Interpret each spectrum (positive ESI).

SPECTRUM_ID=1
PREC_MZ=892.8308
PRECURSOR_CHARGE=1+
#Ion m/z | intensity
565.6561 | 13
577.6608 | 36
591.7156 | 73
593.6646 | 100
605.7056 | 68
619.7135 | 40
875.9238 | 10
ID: Best ion formula, uncertain: C56H110NO6+. Elutes at 1739 s.

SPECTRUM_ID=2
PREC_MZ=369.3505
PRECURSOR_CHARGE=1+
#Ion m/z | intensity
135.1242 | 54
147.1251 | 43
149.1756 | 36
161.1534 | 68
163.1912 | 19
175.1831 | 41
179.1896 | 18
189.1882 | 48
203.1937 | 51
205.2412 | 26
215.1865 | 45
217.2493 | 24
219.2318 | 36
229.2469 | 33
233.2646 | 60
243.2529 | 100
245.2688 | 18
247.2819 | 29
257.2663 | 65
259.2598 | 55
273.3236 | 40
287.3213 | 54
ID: Best ion formula, uncertain: C27H45+. This scan alone may not settle the call. Some main peaks are unassigned, so the spectrum may be mixed. Elutes at 1730 s.

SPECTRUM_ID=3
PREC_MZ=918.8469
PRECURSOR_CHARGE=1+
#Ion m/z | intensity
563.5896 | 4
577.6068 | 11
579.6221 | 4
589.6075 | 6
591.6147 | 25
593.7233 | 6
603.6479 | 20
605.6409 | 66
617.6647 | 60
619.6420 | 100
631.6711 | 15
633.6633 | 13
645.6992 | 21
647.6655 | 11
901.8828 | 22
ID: Best ion formula, uncertain: C58H112NO6+. Elutes at 1751 s.

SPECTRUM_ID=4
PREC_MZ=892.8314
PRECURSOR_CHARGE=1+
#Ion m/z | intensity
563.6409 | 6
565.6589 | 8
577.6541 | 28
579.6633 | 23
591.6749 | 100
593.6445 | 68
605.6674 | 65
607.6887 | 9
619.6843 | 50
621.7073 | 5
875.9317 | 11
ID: Best ion formula, uncertain: C56H110NO6+. This scan alone may not settle the call. Elutes at 1748 s.

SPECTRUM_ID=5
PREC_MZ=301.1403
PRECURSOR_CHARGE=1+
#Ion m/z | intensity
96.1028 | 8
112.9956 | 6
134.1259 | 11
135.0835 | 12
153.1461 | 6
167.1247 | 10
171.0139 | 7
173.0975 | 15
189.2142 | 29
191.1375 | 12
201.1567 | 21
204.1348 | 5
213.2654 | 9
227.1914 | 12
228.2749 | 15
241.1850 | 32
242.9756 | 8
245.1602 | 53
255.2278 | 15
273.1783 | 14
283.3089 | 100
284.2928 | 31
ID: Ion formula C16H22NaO4+; adduct and structure open. Another ion of the same compound would help confirm this. Some main peaks are unassigned, so the spectrum may be mixed. Elutes at 1745 s.

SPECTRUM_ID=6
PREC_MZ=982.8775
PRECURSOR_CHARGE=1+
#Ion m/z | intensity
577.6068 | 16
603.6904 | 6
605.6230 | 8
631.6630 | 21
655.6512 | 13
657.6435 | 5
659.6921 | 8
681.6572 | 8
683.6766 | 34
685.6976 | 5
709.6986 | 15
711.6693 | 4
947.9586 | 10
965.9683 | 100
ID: Best ion formula, uncertain: C63H116NO6+. Some main peaks are unassigned, so the spectrum may be mixed. Elutes at 1743 s.

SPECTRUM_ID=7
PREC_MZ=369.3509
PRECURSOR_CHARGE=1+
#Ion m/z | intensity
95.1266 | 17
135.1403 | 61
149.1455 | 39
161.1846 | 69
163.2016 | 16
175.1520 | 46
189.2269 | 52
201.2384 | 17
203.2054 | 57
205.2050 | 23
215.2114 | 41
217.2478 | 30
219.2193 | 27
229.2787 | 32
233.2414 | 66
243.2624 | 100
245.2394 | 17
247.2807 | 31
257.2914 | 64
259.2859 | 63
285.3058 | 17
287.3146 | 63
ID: Best ion formula, uncertain: C27H45+. This scan alone may not settle the call. Some main peaks are unassigned, so the spectrum may be mixed. Elutes at 1738 s.

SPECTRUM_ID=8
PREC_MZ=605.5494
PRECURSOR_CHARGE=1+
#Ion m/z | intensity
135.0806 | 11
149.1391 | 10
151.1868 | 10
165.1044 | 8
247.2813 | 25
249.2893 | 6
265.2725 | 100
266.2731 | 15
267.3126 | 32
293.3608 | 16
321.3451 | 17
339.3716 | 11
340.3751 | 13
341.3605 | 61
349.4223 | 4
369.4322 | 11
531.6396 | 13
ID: Best ion formula, uncertain: C39H73O4+. This scan alone may not settle the call. Elutes at 1737 s.

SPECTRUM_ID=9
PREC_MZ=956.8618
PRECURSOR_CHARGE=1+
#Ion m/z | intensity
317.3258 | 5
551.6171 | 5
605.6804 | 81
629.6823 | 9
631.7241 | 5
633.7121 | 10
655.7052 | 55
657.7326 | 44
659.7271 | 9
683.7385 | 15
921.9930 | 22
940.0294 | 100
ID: Best ion formula, uncertain: C61H114NO6+. Elutes at 1745 s.

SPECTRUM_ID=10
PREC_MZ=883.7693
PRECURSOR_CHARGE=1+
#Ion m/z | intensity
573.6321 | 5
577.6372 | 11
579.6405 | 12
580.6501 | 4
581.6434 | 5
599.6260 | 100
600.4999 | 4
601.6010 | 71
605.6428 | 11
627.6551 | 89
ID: Ion formula C55H104NaO6+; adduct and structure open. This scan alone may not settle the call. Elutes at 1730 s.

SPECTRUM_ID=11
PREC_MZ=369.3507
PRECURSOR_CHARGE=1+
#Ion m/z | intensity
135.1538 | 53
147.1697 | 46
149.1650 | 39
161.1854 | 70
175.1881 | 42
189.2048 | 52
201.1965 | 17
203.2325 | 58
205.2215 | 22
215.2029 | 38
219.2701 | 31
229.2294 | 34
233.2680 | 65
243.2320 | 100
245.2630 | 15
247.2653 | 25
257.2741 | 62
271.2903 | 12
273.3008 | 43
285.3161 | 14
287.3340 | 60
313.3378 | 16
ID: Ion formula C27H45+; adduct and structure open. This scan alone may not settle the call. Some main peaks are unassigned, so the spectrum may be mixed. Elutes at 1756 s.

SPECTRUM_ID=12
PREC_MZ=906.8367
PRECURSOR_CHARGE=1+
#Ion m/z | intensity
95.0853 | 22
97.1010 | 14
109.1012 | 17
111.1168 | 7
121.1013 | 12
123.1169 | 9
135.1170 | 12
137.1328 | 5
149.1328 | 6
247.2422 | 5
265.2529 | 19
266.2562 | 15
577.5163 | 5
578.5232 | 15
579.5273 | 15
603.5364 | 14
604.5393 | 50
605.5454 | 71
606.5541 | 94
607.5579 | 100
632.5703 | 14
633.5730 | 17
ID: Best ion formula, uncertain: C57H110NO6+. The selected precursor is its M+2 isotope peak. Elutes at 1732 s.

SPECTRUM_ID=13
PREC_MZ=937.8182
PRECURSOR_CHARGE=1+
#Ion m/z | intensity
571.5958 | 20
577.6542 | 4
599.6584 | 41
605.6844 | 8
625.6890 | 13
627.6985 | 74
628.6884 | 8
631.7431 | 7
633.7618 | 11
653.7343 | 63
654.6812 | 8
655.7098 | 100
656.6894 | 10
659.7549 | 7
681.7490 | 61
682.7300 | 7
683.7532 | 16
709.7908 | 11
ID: Ion formula C59H110NaO6+; adduct and structure open. This scan alone may not settle the call. Elutes at 1761 s.

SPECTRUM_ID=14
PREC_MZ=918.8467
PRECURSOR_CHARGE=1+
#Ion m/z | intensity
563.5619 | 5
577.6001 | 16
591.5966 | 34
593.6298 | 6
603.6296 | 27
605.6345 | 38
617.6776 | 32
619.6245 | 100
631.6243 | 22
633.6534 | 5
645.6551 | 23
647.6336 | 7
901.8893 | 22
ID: Ion formula C58H112NO6+; adduct and structure open. Likely class: Glycerolipids. This scan alone may not settle the call. Confidence 0.97. Elutes at 1741 s.
Assigned peaks: 647.6336 = C43H83O3+; 645.6551 = C44H85O2+; 633.6534 = C43H85O2+

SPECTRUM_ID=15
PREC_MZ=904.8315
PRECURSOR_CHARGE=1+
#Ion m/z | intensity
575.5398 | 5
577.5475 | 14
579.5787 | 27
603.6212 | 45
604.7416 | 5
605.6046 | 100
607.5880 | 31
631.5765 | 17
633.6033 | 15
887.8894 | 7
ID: Best ion formula, uncertain: C57H110NO6+. Elutes at 1746 s.

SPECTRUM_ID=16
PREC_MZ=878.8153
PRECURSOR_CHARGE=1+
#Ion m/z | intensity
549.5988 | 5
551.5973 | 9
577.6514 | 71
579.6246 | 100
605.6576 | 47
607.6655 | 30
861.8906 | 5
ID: Best ion formula, uncertain: C55H108NO6+. Elutes at 1741 s.

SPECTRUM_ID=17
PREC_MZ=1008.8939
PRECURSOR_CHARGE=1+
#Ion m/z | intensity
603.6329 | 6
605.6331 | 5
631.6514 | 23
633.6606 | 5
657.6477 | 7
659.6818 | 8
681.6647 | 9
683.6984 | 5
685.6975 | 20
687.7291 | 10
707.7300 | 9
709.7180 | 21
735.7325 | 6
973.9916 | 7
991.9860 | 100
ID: Best ion formula, uncertain: C65H118NO6+. Some main peaks are unassigned, so the spectrum may be mixed. Elutes at 1751 s.

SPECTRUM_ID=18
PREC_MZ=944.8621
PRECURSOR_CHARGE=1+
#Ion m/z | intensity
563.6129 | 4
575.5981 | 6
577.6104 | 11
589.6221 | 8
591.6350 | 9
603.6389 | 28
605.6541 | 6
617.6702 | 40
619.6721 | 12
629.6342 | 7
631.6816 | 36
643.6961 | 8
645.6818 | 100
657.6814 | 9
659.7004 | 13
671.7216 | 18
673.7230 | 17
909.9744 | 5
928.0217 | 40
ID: Ion formula C60H114NO6+; adduct and structure open. This scan alone may not settle the call. Elutes at 1744 s.

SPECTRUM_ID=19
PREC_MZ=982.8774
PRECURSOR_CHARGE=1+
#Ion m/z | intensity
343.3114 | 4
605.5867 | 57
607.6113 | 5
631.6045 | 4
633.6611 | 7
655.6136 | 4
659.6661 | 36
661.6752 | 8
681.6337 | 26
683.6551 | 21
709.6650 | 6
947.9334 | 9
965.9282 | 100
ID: Best ion formula, uncertain: C63H116NO6+. Elutes at 1755 s.

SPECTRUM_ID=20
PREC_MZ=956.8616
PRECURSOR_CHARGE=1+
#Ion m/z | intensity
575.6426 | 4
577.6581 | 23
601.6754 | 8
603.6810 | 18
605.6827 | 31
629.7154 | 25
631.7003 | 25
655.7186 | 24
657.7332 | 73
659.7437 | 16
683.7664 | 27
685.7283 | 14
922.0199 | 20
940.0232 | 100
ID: Best ion formula, uncertain: C61H114NO6+. Elutes at 1736 s.

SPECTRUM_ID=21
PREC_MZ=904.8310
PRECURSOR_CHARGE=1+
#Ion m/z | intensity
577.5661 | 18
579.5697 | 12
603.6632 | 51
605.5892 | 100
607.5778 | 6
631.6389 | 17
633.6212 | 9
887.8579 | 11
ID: Best ion formula, uncertain: C57H110NO6+. Elutes at 1736 s.
Assigned peaks: 631.6389 = C43H83O2+; 605.5892 = C40H77O3+; 579.5697 = C38H75O3+

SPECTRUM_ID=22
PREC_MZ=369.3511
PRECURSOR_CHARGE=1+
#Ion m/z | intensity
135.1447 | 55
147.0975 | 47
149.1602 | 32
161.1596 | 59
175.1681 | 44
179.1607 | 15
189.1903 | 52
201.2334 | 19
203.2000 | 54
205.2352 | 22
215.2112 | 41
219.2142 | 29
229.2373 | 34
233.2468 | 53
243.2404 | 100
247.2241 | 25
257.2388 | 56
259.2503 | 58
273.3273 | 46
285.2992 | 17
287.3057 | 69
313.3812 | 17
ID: Best ion formula, uncertain: C27H45+. This scan alone may not settle the call. Some main peaks are unassigned, so the spectrum may be mixed. Elutes at 1748 s.

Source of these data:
Organism: Homo sapiens
Acquired on: LTQ Orbitrap Velos
Time: 72 h
Method: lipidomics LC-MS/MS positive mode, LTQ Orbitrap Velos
Extract: chloroform/methanol lipid phase (MPLEx)
Treatment: Ebola virus infection
Material: hepatocarcinoma cell line cells
Dataset: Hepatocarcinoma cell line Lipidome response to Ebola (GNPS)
Tags: omics, lipidomics, Ebola
Repository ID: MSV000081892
